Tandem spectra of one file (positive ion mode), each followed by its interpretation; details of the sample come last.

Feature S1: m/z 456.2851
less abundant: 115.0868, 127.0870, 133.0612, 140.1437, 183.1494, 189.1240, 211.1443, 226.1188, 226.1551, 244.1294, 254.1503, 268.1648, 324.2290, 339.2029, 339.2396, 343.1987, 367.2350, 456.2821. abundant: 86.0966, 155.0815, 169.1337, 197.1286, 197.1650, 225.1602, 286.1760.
Ion formula probably C26H38N3O4+. Retention time: 2.0 min.
Assigned peaks: 456.2821 C26H38N3O4+ (precursor); 339.2396 C19H33NO4+•; 324.2290 C17H30N3O3+ loss of C9H8O; 286.1760 C13H24N3O4+ loss of C13H14; 268.1648 C13H22N3O3+ loss of C13H16O; 254.1503 C12H20N3O3+; 244.1294 C10H18N3O4+; 226.1551 C11H20N3O2+; 226.1188 C10H16N3O3+; 225.1602 C12H21N2O2+; 211.1443 C11H19N2O2+; 197.1650 C11H21N2O+; 197.1286 C10H17N2O2+; 189.1240 C8H17N2O3+; 183.1494 C10H19N2O+; 169.1337 C9H17N2O+; 155.0815 C7H11N2O2+; 140.1437 C9H18N+; 133.0612 C4H9N2O3+; 127.0870 C6H11N2O+; 115.0868 C5H11N2O+; 86.0966 C5H12N+

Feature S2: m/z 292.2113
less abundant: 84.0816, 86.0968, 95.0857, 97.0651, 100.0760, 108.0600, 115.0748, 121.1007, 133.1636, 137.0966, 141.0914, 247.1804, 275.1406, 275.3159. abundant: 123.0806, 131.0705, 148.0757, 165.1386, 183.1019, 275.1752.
Formula candidates: C14H30NO5+, score 0.21. Fragments with one fitting formula: 165.1386 C10H17N2+, 131.0705 C6H11O3+, 100.0760 C5H10NO+, 95.0857 C7H11+, 86.0968 C5H12N+, 84.0816 C5H10N+. Retention time: 2.0 min.

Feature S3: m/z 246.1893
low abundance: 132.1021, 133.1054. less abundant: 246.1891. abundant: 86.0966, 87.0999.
Ion formula probably C12H25N2O3+. The selected precursor is its M+1 isotope peak. Retention time: 2.0 min.

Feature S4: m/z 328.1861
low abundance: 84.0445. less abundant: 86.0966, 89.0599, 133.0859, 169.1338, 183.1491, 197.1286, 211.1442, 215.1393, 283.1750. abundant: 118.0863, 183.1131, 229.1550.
C15H26N3O5+; most likely C15H25N3O5 as [M+H]+. No structure assigned. Retention time: 2.0 min.
Possible structures (probability): CC(C)C(NC(=O)C(NC(=O)C1CCC(=O)N1)C(C)C)C(=O)O as [M+H]+ (in silico): 0.19; Glu-Val-Val, CC(C)C(NC(=O)C(NC(=O)C(N)CCC(=O)O)C(C)C)C(=O)O as [M+H-H2O]+: 0.03; not listed: 0.78
Assigned peaks: 229.1550 C11H21N2O3+ loss of C4H5NO2; 215.1393 C10H19N2O3+ loss of C5H7NO2; 211.1442 C11H19N2O2+ loss of C4H7NO3; 197.1286 C10H17N2O2+ loss of C5H9NO3; 183.1491 C10H19N2O+ loss of C5H7NO4; 183.1131 C9H15N2O2+ loss of C6H11NO3; 169.1338 C9H17N2O+ loss of C6H9NO4; 133.0859 C6H13O3+ loss of C9H13N3O2; 118.0863 C5H12NO2+; 89.0599 C4H9O2+; 86.0966 C5H12N+; 84.0445 C4H6NO+

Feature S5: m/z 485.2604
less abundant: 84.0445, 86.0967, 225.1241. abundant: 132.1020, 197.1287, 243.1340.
Ion formula probably C22H37N4O8+. Likely class: Carboxylic acids and derivatives. Retention time: 2.0 min.
Assigned peaks: 243.1340 C11H19N2O4+; 225.1241 C11H17N2O3+; 197.1287 C10H17N2O2+; 132.1020 C6H14NO2+; 86.0967 C5H12N+; 84.0445 C4H6NO+

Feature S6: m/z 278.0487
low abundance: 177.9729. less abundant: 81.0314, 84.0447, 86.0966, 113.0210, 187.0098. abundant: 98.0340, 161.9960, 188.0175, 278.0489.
Fragments with one fitting formula: 84.0447 C4H6NO+. Retention time: 2.0 min.

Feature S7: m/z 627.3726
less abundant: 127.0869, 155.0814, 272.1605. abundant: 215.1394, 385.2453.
Ion formula probably C29H51N6O9+. Retention time: 2.0 min.
Assigned peaks: 272.1605 C12H22N3O4+; 215.1394 C10H19N2O3+; 155.0814 C7H11N2O2+; 127.0869 C6H11N2O+

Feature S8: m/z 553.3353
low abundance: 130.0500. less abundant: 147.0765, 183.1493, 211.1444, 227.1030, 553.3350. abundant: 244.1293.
[M+H]+ of C26H44N6O7; a weak lead is CC(C)CC(N)C(=O)N1CCCC1C(=O)NC(C(=O)N1CCCC1C(=O)NC(CCC(N)=O)C(=O)O)C(C)C or something close to it. Retention time: 2.0 min.
Possible structures for C26H44N6O7 [M+H]+ (probability): CC(C)CC(N)C(=O)N1CCCC1C(=O)NC(C(=O)N1CCCC1C(=O)NC(CCC(N)=O)C(=O)O)C(C)C: 0.54; CCC(C)C(N)C(=O)N1CCCC1C(=O)NC(C(=O)N1CCCC1C(=O)NC(CCC(N)=O)C(=O)O)C(C)C (in silico): 0.07; not listed: 0.39
Assigned peaks: 553.3350 C26H45N6O7+ (precursor); 244.1293 C10H18N3O4+; 227.1030 C10H15N2O4+; 211.1444 C11H19N2O2+; 183.1493 C10H19N2O+; 147.0765 C5H11N2O3+; 130.0500 C5H8NO3+

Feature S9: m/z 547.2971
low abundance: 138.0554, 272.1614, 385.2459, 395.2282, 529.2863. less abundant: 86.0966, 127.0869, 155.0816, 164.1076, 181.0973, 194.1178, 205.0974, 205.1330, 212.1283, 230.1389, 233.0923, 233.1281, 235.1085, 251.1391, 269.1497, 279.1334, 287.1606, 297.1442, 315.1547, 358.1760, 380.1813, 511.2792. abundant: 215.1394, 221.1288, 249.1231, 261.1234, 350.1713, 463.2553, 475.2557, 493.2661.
C24H43N4O10+; most likely C24H42N4O10 as [M+H]+. No structure assigned. Retention time: 2.0 min.
Assigned peaks: 529.2863 C24H41N4O9+ loss of H2O; 493.2661 C24H37N4O7+ loss of 3 H2O; 385.2459 C18H33N4O5+ loss of C6H10O5; 350.1713 C19H26O6+•; 315.1547 C14H23N2O6+; 297.1442 C14H21N2O5+; 287.1606 C13H23N2O5+; 279.1334 C14H19N2O4+; 272.1614 C12H22N3O4+; 269.1497 C13H21N2O4+; 261.1234 C14H17N2O3+; 251.1391 C13H19N2O3+; 249.1231 C13H17N2O3+; 235.1085 C12H15N2O3+; 233.1281 C13H17N2O2+; 233.0923 C12H13N2O3+; 230.1389 C11H20NO4+; 221.1288 C12H17N2O2+; 215.1394 C10H19N2O3+; 212.1283 C11H18NO3+; 205.1330 C12H17N2O+; 205.0974 C11H13N2O2+; 194.1178 C11H16NO2+; 181.0973 C9H13N2O2+; 164.1076 C10H14NO+; 155.0816 C7H11N2O2+; 138.0554 C7H8NO2+; 127.0869 C6H11N2O+; 86.0966 C5H12N+

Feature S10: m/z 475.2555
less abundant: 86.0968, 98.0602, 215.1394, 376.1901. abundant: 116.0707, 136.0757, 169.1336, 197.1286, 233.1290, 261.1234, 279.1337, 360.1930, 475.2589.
Formula candidates: C24H35N4O6+, score 0.14. Fragments with one fitting formula: 169.1336 C9H17N2O+, 136.0757 C8H10NO+, 116.0707 C5H10NO2+, 98.0602 C5H8NO+, 86.0968 C5H12N+. Commonly read as 136.0757 (tyrosine immonium), 86.0968 (leucine or isoleucine immonium), though other structures fit. Retention time: 2.1 min.

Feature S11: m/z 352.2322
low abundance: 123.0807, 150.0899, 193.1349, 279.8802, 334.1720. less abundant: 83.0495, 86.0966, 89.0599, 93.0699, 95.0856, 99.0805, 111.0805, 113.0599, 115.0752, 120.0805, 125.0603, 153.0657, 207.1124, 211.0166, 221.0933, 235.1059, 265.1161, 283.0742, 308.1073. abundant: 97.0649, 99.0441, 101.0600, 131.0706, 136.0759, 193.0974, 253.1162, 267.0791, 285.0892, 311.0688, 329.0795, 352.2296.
Fragments with one fitting formula: 136.0759 C8H10NO+, 131.0706 C6H11O3+, 125.0603 C7H9O2+, 120.0805 C8H10N+, 113.0599 C6H9O2+, 111.0805 C7H11O+, 101.0600 C5H9O2+, 99.0805 C6H11O+, 99.0441 C5H7O2+, 97.0649 C6H9O+, 95.0856 C7H11+, 93.0699 C7H9+, 89.0599 C4H9O2+, 86.0966 C5H12N+, 83.0495 C5H7O+. Commonly read as 136.0759 (tyrosine immonium), 86.0966 (leucine or isoleucine immonium), though other structures fit. Retention time: 2.1 min.

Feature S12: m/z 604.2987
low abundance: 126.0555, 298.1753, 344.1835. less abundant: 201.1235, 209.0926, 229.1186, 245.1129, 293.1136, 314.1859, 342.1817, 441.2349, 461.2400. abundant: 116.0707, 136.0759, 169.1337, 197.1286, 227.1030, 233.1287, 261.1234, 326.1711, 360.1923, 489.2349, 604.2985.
Likely beta-casochemotide-1, CC(C)C(NC(=O)C1CCCN1C(=O)C(N)Cc1ccc(O)cc1)C(=O)NC(CCC(=O)O)C(=O)N1CCCC1C(=O)O or a close isomer (C29H41N5O9, [M+H]+). Likely class: Polypeptides. Retention time: 2.1 min.
Possible structures for C29H41N5O9 [M+H]+ (probability): beta-casochemotide-1, CC(C)C(NC(=O)C1CCCN1C(=O)C(N)Cc1ccc(O)cc1)C(=O)NC(CCC(=O)O)C(=O)N1CCCC1C(=O)O: 0.79; not listed: 0.21
Assigned peaks: 604.2985 C29H42N5O9+ (precursor); 489.2349 C24H33N4O7+ loss of C5H9NO2; 461.2400 C23H33N4O6+ loss of C6H9NO3; 441.2349 C20H33N4O7+ loss of C9H9NO2; 360.1923 C19H26N3O4+; 342.1817 C19H24N3O3+; 326.1711 C15H24N3O5+; 314.1859 C18H24N3O2+; 298.1753 C14H24N3O4+; 293.1136 C14H17N2O5+; 261.1234 C14H17N2O3+; 245.1129 C10H17N2O5+; 233.1287 C13H17N2O2+; 229.1186 C10H17N2O4+; 227.1030 C10H15N2O4+; 209.0926 C10H13N2O3+; 201.1235 C9H17N2O3+; 197.1286 C10H17N2O2+; 169.1337 C9H17N2O+; 136.0759 C8H10NO+; 126.0555 C6H8NO2+; 116.0707 C5H10NO2+

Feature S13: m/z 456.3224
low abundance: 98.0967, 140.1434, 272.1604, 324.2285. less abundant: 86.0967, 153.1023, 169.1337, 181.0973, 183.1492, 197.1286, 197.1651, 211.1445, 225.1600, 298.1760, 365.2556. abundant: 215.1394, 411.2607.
Fragments with one fitting formula: 169.1337 C9H17N2O+, 153.1023 C8H13N2O+, 86.0967 C5H12N+. Retention time: 2.1 min.

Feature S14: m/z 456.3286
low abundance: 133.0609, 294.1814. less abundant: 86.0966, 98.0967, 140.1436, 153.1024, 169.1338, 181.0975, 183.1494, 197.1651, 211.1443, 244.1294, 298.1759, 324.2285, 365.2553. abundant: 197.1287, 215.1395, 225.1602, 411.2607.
Fragments with one fitting formula: 169.1338 C9H17N2O+, 153.1024 C8H13N2O+, 140.1436 C9H18N+, 98.0967 C6H12N+, 86.0966 C5H12N+. Retention time: 2.1 min.

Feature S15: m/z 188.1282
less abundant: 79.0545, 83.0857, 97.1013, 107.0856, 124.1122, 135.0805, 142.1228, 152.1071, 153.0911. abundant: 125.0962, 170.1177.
Tentatively 9-amino-9-oxononanoic acid, NC(=O)CCCCCCCC(=O)O (C9H17NO3, [M+H]+). Likely class: Fatty Acyls. Retention time: 2.2 min.
Possible structures for C9H17NO3 [M+H]+ (probability): 9-amino-9-oxononanoic acid, NC(=O)CCCCCCCC(=O)O: 0.53; 8-amino-7-oxononanoic acid, CC(N)C(=O)CCCCCC(=O)O: 0.07; 8-amino-2-methyl-8-oxooctanoic acid, CC(CCCCCC(N)=O)C(=O)O: 0.05; not listed: 0.35
Assigned peaks: 170.1177 C9H16NO2+ loss of H2O; 153.0911 C9H13O2+ loss of H2O + NH3; 152.1071 C9H14NO+ loss of 2 H2O; 142.1228 C8H16NO+ loss of CH2O2; 135.0805 C9H11O+ loss of 2 H2O + NH3; 125.0962 C8H13O+ loss of CH5NO2; 124.1122 C8H14N+ loss of CH2O2 + H2O; 107.0856 C8H11+ loss of CH7NO3; 97.1013 C7H13+ loss of C2H5NO3; 83.0857 C6H11+ loss of C3H7NO3; 79.0545 C6H7+ loss of C3H11NO3

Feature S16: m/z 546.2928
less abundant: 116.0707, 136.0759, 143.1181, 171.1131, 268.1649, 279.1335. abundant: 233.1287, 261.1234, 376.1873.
[M+H]+ of C27H39N5O7; a weak lead is CC(N)C(=O)NC(C(=O)N1CCCC1C(=O)NC(Cc1ccc(O)cc1)C(=O)N1CCCC1C(=O)O)C(C)C or something close to it. Likely class: Polypeptides. Retention time: 2.2 min.
Possible structures for C27H39N5O7 [M+H]+ (probability): CC(N)C(=O)NC(C(=O)N1CCCC1C(=O)NC(Cc1ccc(O)cc1)C(=O)N1CCCC1C(=O)O)C(C)C: 0.63; not listed: 0.37
Assigned peaks: 376.1873 C19H26N3O5+ loss of C8H14N2O2; 279.1335 C14H19N2O4+; 268.1649 C13H22N3O3+; 261.1234 C14H17N2O3+; 233.1287 C13H17N2O2+; 171.1131 C8H15N2O2+; 143.1181 C7H15N2O+; 136.0759 C8H10NO+; 116.0707 C5H10NO2+

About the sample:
Sample origin: Amycolatopsis
MS platform: Q-Exactive
Preparation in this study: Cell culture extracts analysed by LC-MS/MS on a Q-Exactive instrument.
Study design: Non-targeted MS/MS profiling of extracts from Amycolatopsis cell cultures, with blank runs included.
Run details: method: Q-Exactive LC-MS/MS; material: cell culture extract
Data set: Amycolatopsis Extracts
